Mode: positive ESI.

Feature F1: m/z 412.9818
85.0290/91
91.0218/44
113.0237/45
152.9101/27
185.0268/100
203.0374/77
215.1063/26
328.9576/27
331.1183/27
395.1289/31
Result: By mass alone: 113.0237 C5H5O3+, 85.0290 C4H5O2+. No formula scored well. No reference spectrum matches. Retention time: 269 s.

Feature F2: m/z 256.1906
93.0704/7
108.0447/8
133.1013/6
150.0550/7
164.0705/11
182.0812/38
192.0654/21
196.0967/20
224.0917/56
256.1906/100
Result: Tentative composition C14H26NO3+. This scan alone may not settle the call. Some main peaks are unassigned, so the spectrum may be mixed. Retention time: 275 s.

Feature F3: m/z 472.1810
331.1175/44 (C18H19O6+)
359.1124/58 (C19H19O7+)
373.1255/58
377.1228/63 (C19H21O8+)
391.1385/73 (C20H23O8+)
405.1158/44
409.1510/55 (C20H25O9+)
419.1253/77
437.1388/100
455.1498/54
Result: Ion C21H30NO11+, likely [M+NH4]+ of C21H26O11; structure open. Estimated probability 0.98. Retention time: 277 s.

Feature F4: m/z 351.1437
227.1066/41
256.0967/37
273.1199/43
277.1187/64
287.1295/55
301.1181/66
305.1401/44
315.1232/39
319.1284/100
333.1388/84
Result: Mass differences fit 2 H2O to 315.1232, CH2O2 to 305.1401, CH2O2 + H2O to 287.1295. No formula scored well. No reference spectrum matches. Retention time: 277 s.

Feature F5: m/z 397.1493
273.1126/61 (C16H17O4+)
287.1282/66 (C17H19O4+)
301.1078/71 (C17H17O5+)
315.1229/66 (C18H19O5+)
319.1206/74
333.1341/81 (C18H21O6+)
361.1285/63 (C19H21O7+)
365.1323/100
379.1392/87 (C19H23O8+)
397.1483/96 (C19H25O9+ precursor)
Result: Ion C19H25O9+, likely [M+H]+ of C19H24O9; structure open. Estimated probability 0.98. Retention time: 278 s.

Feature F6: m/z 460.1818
319.1182/66 (C17H19O6+)
347.1131/94 (C18H19O7+)
361.1287/70 (C19H21O7+)
365.1212/87
375.1054/59
379.1384/97 (C19H23O8+)
393.1158/78
407.1298/92
411.1282/54 (C19H23O10+)
425.1408/100
Result: Ion C20H30NO11+, likely [M+NH4]+ of C20H26O11; structure open. Estimated probability 0.96. Retention time: 279 s.

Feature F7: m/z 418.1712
263.0909/47
277.1074/60 (C15H17O5+)
305.1022/73 (C16H17O6+)
323.1124/79 (C16H19O7+)
337.1283/84 (C17H21O7+)
351.1074/66 (C17H19O8+)
355.1388/58 (C17H23O8+)
365.1227/82
369.1164/48
383.1303/100
Result: Ion C18H28NO10+, likely [M+NH4]+ of C18H24O10; structure open. Estimated probability 0.93. Retention time: 285 s.

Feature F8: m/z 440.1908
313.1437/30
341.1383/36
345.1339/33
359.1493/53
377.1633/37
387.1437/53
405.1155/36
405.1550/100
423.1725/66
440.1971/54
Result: Mass differences fit H2O + NH3 to 405.1550. No formula scored well. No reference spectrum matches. Retention time: 286 s.

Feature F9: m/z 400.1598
301.1435/56
305.1023/58 (C16H17O6+)
319.1177/72 (C17H19O6+)
319.1545/57
337.1282/76 (C17H21O7+)
347.1122/52 (C18H19O7+)
347.1495/88
365.1223/100
365.1603/99
383.1332/66 (C18H23O9+)
Result: Ion C18H26NO9+, likely [M+NH4]+ of C18H22O9; structure open. Estimated probability 0.99. Retention time: 288 s.

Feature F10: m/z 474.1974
301.1074/55
315.1230/56 (C18H19O5+)
343.1176/62 (C19H19O6+)
361.1283/85 (C19H21O7+)
375.1442/50 (C20H23O7+)
379.1399/79 (C19H23O8+)
393.1575/80
407.1378/61
421.1464/100
439.1631/83
Result: Ion C21H32NO11+, likely [M+NH4]+ of C21H28O11; structure open. Estimated probability 0.89. Retention time: 293 s.

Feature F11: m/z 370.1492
289.1076/39 (C16H17O5+)
289.1441/55
307.1185/42 (C16H19O6+)
307.1547/38
317.1391/58
335.1125/65 (C17H19O7+)
335.1498/100
338.1241/34 (C16H20NO7+)
353.1232/55 (C17H21O8+)
353.1606/64
Result: Ion formula C17H24NO8+; adduct and structure open. Estimated probability 0.99. Retention time: 295 s.

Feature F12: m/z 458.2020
317.1391/49 (C18H21O5+)
327.1233/48 (C19H19O5+)
345.1337/71 (C19H21O6+)
359.1497/69 (C20H23O6+)
363.1446/58 (C19H23O7+)
377.1221/50
377.1607/61 (C20H25O7+)
391.1436/46
405.1571/82
423.1726/100
Result: Ion formula C21H32NO10+; adduct and structure open. Estimated probability 0.99. Retention time: 295 s.

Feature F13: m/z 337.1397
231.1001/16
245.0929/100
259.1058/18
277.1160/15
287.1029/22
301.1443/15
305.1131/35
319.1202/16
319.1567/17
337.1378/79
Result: Tentative formulas, best first: C16H21N2O6+ (63% of fragment height). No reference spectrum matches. Retention time: 297 s.

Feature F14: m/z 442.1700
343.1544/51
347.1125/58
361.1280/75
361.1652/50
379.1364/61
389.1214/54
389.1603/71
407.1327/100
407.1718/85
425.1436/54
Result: Ion C20H28NO10+, likely [M+NH4]+ of C20H24O10; structure open. Retention time: 298 s.

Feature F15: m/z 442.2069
347.1129/54 (C18H19O7+)
361.1281/63 (C19H21O7+)
361.1658/46 (C20H25O6+)
379.1389/60 (C19H23O8+)
389.1213/46
389.1606/68 (C21H25O7+)
393.1130/42
407.1337/100
407.1725/71 (C21H27O8+)
425.1351/56
Result: Ion C21H32NO9+, likely [M+NH4]+ of C21H28O9; structure open. Estimated probability 0.91. Retention time: 298 s.

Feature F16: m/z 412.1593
313.1439/46
317.1392/33 (C18H21O5+)
331.1179/39 (C18H19O6+)
331.1547/57
349.1286/44 (C18H21O7+)
359.1494/73
377.1220/67
377.1606/100
395.1337/46 (C19H23O9+)
395.1711/60
Result: Ion C19H26NO9+, likely [M+NH4]+ of C19H22O9; structure open. Estimated probability 0.88. Retention time: 299 s.

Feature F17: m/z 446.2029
333.1339/71 (C18H21O6+)
347.1494/59 (C19H23O6+)
351.1072/70 (C17H19O8+)
351.1443/62 (C18H23O7+)
365.1221/56
365.1602/66 (C19H25O7+)
379.1014/55
379.1403/66 (C19H23O8+)
393.1570/100
411.1731/84
Result: Ion C20H32NO10+, likely [M+NH4]+ of C20H28O10; structure open. Estimated probability 0.88. Retention time: 303 s.

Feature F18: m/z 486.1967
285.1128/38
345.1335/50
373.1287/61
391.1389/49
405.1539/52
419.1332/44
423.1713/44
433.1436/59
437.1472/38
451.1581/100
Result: Ion C22H32NO11+, likely [M+NH4]+ of C22H28O11; structure open. Retention time: 310 s.

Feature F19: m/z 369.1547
203.1066/75 (C13H15O2+)
217.1221/73 (C14H17O2+)
231.1015/96 (C14H15O3+)
245.1168/97
273.1125/91 (C16H17O4+)
287.1281/88 (C17H19O4+)
291.1231/95 (C16H19O5+)
305.1388/81 (C17H21O5+)
351.1411/100
352.1434/71
Result: Ion C18H25O8+, likely [M+H]+ of C18H24O8; structure open. Estimated probability 0.90. Retention time: 319 s.

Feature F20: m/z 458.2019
317.1385/49 (C18H21O5+)
345.1335/71 (C19H21O6+)
359.1492/52 (C20H23O6+)
363.1443/67 (C19H23O7+)
373.1282/45 (C20H21O7+)
377.1603/66 (C20H25O7+)
391.1415/63
405.1551/81 (C21H25O8+)
409.1539/46
423.1691/100
Result: Ion C21H32NO10+, likely [M+NH4]+ of C21H28O10; structure open. Estimated probability 0.95. Retention time: 320 s.

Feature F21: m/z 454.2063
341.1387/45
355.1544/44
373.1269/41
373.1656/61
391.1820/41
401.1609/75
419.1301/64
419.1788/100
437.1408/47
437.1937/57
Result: Tentative composition C22H32NO9+. Another ion of the same compound would help confirm this. Retention time: 321 s.

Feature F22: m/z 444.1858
285.1122/38 (C17H17O4+)
303.1228/53 (C17H19O5+)
331.1173/56 (C18H19O6+)
349.1277/58
363.1438/57 (C19H23O7+)
377.1226/53
381.1563/43 (C19H25O8+)
391.1376/60
395.1319/49
409.1469/100
Result: Ion C20H30NO10+, likely [M+NH4]+ of C20H26O10; structure open. Estimated probability 0.97. Retention time: 322 s.

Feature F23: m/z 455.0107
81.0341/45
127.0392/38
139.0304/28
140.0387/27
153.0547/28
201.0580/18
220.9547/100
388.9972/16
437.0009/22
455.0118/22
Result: Mass differences fit H2O to 437.0009. By mass alone: 153.0547 C8H9O3+, 127.0392 C6H7O3+, 81.0341 C5H5O+. No formula scored well. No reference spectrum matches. Retention time: 325 s.

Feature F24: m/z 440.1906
299.1281/33 (C18H19O4+)
327.1233/37 (C19H19O5+)
341.1385/33 (C20H21O5+)
345.1341/43 (C19H21O6+)
359.1492/58 (C20H23O6+)
377.1604/42 (C20H25O7+)
387.1409/53
391.1411/37 (C20H23O8+)
405.1532/100
423.1657/62 (C21H27O9+)
Result: Ion formula C21H30NO9+; adduct and structure open. Estimated probability 0.99. Retention time: 327 s.

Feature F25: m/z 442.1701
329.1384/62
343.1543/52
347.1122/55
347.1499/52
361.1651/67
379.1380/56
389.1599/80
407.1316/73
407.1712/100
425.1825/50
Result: Ion C20H28NO10+, likely [M+NH4]+ of C20H24O10; structure open. Retention time: 327 s.

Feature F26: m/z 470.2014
329.1389/49 (C19H21O5+)
357.1332/66 (C20H21O6+)
371.1494/40 (C21H23O6+)
375.1441/72 (C20H23O7+)
389.1590/65 (C21H25O7+)
403.1387/72 (C21H23O8+)
417.1490/65
421.1541/53
435.1637/100
453.1810/50
Result: Ion C22H32NO10+, likely [M+NH4]+ of C22H28O10; structure open. Estimated probability 0.97. Retention time: 339 s.

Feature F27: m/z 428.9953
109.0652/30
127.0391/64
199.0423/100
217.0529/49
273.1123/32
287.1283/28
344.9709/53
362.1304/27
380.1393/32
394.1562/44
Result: By mass alone: 127.0391 C6H7O3+, 109.0652 C7H9O+. No formula scored well. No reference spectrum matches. Retention time: 340 s.

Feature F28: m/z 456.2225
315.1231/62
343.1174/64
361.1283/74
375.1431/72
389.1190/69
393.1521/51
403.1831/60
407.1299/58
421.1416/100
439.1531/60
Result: Ion C22H34NO9+, likely [M+NH4]+ of C22H30O9; structure open. Retention time: 341 s.

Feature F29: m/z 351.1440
157.1012/53 (C12H13+)
199.1117/52 (C14H15O+)
227.1066/63 (C15H15O2+)
245.1164/61
273.1129/70 (C16H17O4+)
287.1286/68 (C17H19O4+)
305.1386/60 (C17H21O5+)
319.1253/60
333.1342/83 (C18H21O6+)
351.1464/100 (C18H23O7+ precursor)
Result: Ion C18H23O7+, likely [M+H]+ of C18H22O7; structure open. Estimated probability 0.89. Retention time: 342 s.

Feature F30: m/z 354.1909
88.0398/36 (C3H6NO2+)
95.0861/29 (C7H11+)
202.1222/26 (C13H16NO+)
220.0965/26 (C12H14NO3+)
248.0916/79
280.1178/64 (C14H18NO5+)
294.1704/74 (C16H24NO4+)
319.1544/34 (C18H23O5+)
322.1288/27
354.1909/100 (C18H28NO6+ precursor)
Result: Ion formula C18H28NO6+; adduct and structure open. Estimated probability 0.91. Retention time: 342 s.

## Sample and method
Source given for the study: environmental samples
MS platform: Q Exactive
Preparation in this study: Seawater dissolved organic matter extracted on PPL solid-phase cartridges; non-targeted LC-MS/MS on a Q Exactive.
Extract: PPL solid-phase extraction
Setting: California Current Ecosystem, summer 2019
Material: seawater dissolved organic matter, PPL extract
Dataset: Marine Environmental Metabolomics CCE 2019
